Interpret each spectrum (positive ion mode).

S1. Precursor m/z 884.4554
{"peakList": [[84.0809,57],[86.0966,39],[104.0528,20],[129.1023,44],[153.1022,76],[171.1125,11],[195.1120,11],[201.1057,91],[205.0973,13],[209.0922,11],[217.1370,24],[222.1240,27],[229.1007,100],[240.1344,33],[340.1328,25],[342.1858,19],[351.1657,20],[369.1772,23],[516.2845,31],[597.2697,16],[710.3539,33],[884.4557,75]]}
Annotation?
Low-mass fragments fit 153.1022 C8H13N2O+, 129.1023 C6H13N2O+, 86.0966 C5H12N+, 84.0809 C5H10N+. Retention time: 2.5 min.

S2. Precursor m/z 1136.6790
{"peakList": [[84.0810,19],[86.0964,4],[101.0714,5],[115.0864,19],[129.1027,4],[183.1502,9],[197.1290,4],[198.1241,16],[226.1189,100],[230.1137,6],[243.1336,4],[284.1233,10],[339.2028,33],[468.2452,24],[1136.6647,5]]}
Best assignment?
Low-mass fragments fit 115.0864 C5H11N2O+, 101.0714 C4H9N2O+, 84.0810 C5H10N+. Retention time: 2.6 min.

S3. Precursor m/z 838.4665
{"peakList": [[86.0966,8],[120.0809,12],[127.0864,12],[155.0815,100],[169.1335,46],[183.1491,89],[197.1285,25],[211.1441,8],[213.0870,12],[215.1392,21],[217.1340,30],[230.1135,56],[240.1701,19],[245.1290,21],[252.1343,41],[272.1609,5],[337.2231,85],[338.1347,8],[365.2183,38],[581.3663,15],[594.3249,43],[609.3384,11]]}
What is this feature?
[M+H]+ of C38H63N9O12; a weak lead is CC(C)CC(NC(=O)C(NC(=O)C1CCCN1C(=O)C(CCC(=O)O)NC(=O)C(N)CCC(N)=O)C(C)C)C(=O)NCC(=O)N1CCCC1C(=O)NC(C(=O)O)C(C)C or something close to it. Likely class: Polypeptides. A better scan would help confirm this. Estimated probability 0.51. Retention time: 2.5 min.
Fragment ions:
609.3384 C31H49N2O10+
252.1343 C12H18N3O3+
245.1290 C14H17N2O2+
240.1701 C12H22N3O2+
230.1135 C9H16N3O4+
217.1340 C13H17N2O+
215.1392 C10H19N2O3+
213.0870 C9H13N2O4+
211.1441 C11H19N2O2+
197.1285 C10H17N2O2+
183.1491 C10H19N2O+
169.1335 C9H17N2O+
155.0815 C7H11N2O2+
127.0864 C6H11N2O+
120.0809 C8H10N+
86.0966 C5H12N+
Possible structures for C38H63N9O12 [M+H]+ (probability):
CC(C)CC(NC(=O)C(NC(=O)C1CCCN1C(=O)C(CCC(=O)O)NC(=O)C(N)CCC(N)=O)C(C)C)C(=O)NCC(=O)N1CCCC1C(=O)NC(C(=O)O)C(C)C, p=0.31
something else, p=0.69

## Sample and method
Source: Bacillus subtilis
Acquired on: Q Exactive
Genotype: wild type
Medium: LB agar
Time: 24 h
Study: Pseud Bac timecourse 2
Accession: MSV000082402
